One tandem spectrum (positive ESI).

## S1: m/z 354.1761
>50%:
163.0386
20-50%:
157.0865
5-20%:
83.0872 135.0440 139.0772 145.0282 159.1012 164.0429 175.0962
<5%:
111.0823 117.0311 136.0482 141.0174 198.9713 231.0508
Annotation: Tentative composition C14H28NO9+. This ion alone may not settle the call. It comes off at 175 s.

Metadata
Source given for the study: food metagenome
Acquired on: maXis
Method: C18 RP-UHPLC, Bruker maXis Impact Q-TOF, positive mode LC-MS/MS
Material: food and beverage
Extract: ethanol
Dataset: Global Foodomics dataset 3500
Tags: food
Accession: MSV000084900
